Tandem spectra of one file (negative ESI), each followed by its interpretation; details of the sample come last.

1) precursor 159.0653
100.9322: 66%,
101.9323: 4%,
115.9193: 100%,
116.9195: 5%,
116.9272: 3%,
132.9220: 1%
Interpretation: Reads as inorganic or metal-containing ion. Confidence 0.80. The spectrum may be mixed. Eluted at 14.7 min. Energy setting: 21.5.

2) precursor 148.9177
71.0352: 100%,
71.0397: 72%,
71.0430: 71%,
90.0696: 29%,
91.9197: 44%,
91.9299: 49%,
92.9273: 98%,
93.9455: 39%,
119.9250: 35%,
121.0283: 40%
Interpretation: Reads as inorganic or metal-containing ion. A better scan would help confirm this. Confidence 0.78. The spectrum may be mixed. Eluted at 14.6 min. Energy setting: 21.5.

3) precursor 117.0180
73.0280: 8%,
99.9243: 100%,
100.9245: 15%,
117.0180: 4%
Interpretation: Reads as inorganic or metal-containing ion. Confidence 0.80. The spectrum may be mixed. Eluted at 14.6 min. Energy setting: 21.5.

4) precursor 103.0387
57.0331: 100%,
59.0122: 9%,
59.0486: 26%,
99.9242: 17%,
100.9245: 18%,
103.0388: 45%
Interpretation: Precursor loses CH2O2 to 57.0331. No formula scored well. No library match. The spectrum may be mixed. Eluted at 14.6 min. Energy setting: 21.5.

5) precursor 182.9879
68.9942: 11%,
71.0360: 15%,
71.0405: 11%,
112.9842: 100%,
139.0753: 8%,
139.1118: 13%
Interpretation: Reads as inorganic or metal-containing ion. A better scan would help confirm this. Confidence 0.78. Eluted at 14.5 min. Energy setting: 21.5.

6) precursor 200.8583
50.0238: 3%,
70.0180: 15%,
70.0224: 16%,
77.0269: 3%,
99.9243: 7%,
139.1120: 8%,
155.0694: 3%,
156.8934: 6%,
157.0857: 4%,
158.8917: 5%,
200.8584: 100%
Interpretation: Reads as inorganic or metal-containing ion. A better scan would help confirm this. Confidence 0.78. Eluted at 14.5 min. Energy setting: 21.5.

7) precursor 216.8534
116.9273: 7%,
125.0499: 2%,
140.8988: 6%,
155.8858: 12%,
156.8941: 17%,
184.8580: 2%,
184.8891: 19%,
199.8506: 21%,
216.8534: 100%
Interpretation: Reads as inorganic or metal-containing ion. Confidence 0.80. Eluted at 14.6 min. Energy setting: 21.5.

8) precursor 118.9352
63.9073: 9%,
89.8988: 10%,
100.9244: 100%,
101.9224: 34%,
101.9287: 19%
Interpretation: Reads as inorganic or metal-containing ion. Confidence 0.80. The spectrum may be mixed. Eluted at 14.6 min. Energy setting: 21.5.

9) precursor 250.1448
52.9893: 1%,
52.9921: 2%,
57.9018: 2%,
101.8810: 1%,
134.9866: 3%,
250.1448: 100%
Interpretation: Reads as inorganic or metal-containing ion. A better scan would help confirm this. Confidence 0.78. Eluted at 14.5 min. Energy setting: 21.5.

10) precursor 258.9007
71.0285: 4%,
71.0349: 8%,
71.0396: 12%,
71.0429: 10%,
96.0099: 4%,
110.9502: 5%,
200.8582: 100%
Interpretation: Reads as inorganic or metal-containing ion. Confidence 0.80. Eluted at 14.7 min. Energy setting: 21.5.

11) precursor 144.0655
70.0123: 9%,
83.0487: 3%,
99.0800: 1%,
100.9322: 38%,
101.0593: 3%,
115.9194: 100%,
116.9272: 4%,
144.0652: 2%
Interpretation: Reads as inorganic or metal-containing ion. Confidence 0.80. Eluted at 14.6 min. Energy setting: 21.5.

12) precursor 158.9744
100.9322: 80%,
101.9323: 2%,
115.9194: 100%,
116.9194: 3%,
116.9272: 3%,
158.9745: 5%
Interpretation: Reads as inorganic or metal-containing ion. Confidence 0.80. Eluted at 14.6 min. Energy setting: 21.5.

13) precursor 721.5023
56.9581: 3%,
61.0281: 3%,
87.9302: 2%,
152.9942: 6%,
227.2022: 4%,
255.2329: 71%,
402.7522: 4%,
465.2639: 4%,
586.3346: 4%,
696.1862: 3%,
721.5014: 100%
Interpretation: Tentative composition C38H74O10P-. Eluted at 14.6 min. Energy setting: 21.5.
Peaks:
- 227.2022 C14H27O2-
- 255.2329 C16H31O2-
- 721.5014 C38H74O10P- precursor

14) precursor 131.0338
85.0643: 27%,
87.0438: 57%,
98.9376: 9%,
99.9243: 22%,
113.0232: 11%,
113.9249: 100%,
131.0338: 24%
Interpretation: Precursor loses CO2 to 87.0438. No formula scored well. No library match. The spectrum may be mixed. Eluted at 14.6 min. Energy setting: 21.5.

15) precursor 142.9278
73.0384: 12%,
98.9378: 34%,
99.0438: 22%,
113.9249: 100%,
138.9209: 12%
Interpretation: Reads as inorganic or metal-containing ion. Confidence 0.65. Eluted at 14.5 min. Energy setting: 21.5.

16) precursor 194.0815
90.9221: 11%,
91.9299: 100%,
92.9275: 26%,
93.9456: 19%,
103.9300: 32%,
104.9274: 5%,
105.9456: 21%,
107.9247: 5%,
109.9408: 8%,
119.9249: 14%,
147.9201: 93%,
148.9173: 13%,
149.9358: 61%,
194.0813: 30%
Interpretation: Reads as inorganic or metal-containing ion. Confidence 0.80. The spectrum may be mixed. Eluted at 14.7 min. Energy setting: 21.5.

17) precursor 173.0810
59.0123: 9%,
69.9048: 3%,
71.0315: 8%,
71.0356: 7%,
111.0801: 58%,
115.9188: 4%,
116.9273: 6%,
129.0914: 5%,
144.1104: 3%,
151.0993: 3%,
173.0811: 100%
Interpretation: Reads as inorganic or metal-containing ion. A better scan would help confirm this. Confidence 0.78. Eluted at 14.5 min. Energy setting: 21.5.

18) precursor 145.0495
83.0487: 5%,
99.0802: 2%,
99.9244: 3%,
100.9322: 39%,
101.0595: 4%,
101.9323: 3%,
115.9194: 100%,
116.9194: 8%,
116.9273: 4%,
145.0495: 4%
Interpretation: Reads as inorganic or metal-containing ion. Confidence 0.80. The spectrum may be mixed. Eluted at 14.6 min. Energy setting: 21.5.

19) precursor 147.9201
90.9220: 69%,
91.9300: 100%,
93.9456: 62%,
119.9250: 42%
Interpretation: Reads as inorganic or metal-containing ion. Confidence 0.80. Eluted at 14.6 min. Energy setting: 21.5.

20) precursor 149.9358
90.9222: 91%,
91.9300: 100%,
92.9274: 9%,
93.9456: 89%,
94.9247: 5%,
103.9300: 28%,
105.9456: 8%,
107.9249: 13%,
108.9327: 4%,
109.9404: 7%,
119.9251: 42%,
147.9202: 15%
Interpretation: Reads as inorganic or metal-containing ion. Confidence 0.80. Eluted at 14.6 min. Energy setting: 21.5.

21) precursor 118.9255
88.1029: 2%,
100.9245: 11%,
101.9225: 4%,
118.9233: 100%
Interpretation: Reads as inorganic or metal-containing ion. A better scan would help confirm this. Confidence 0.78. The spectrum may be mixed. Eluted at 14.6 min. Energy setting: 21.5.

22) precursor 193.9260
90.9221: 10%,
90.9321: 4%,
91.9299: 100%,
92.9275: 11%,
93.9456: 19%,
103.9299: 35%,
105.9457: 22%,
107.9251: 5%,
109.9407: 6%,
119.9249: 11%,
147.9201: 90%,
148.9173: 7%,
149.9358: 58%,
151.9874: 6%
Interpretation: Reads as inorganic or metal-containing ion. Confidence 0.80. Eluted at 14.7 min. Energy setting: 21.5.

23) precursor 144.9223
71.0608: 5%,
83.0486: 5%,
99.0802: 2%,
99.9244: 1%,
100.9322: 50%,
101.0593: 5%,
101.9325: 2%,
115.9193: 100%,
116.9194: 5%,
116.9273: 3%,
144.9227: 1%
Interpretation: Reads as inorganic or metal-containing ion. Confidence 0.80. Eluted at 14.6 min. Energy setting: 21.5.

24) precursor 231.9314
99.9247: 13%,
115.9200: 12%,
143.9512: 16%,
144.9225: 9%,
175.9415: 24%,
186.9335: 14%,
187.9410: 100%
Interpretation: Reads as inorganic or metal-containing ion. Confidence 0.80. Eluted at 14.5 min. Energy setting: 21.5.

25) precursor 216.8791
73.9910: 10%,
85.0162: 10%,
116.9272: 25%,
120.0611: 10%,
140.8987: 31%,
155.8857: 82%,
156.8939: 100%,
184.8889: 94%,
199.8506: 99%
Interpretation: Reads as inorganic or metal-containing ion. Confidence 0.80. The spectrum may be mixed. Eluted at 14.6 min. Energy setting: 21.5.

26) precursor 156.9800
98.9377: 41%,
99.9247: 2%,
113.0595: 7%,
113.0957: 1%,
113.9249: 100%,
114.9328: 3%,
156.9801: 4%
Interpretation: Reads as inorganic or metal-containing ion. Confidence 0.80. Eluted at 14.6 min. Energy setting: 21.5.

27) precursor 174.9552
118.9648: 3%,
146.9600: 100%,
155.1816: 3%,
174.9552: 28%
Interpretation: Reads as inorganic or metal-containing ion. A better scan would help confirm this. Confidence 0.78. Eluted at 14.6 min. Energy setting: 21.5.

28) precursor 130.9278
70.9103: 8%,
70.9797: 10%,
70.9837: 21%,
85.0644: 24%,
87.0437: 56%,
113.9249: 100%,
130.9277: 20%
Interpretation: Reads as inorganic or metal-containing ion. A better scan would help confirm this. Confidence 0.78. The spectrum may be mixed. Eluted at 14.6 min. Energy setting: 21.5.

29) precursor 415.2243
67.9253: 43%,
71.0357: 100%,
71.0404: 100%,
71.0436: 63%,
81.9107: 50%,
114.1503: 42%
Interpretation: Tentative composition C23H31N2O5-. This ion alone may not settle the call. Some main peaks are unassigned, so the spectrum may be mixed. Eluted at 14.6 min. Energy setting: 21.5.

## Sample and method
Organism: Solanum lycopersicum
Acquired on: Thermo Q Exactive Plus Orbitrap
Method: C30 reversed phase, negative mode
Strain: Moneymaker
Treatment: control (no waterlogging)
Extract: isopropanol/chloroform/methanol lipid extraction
Material: roots
Sample: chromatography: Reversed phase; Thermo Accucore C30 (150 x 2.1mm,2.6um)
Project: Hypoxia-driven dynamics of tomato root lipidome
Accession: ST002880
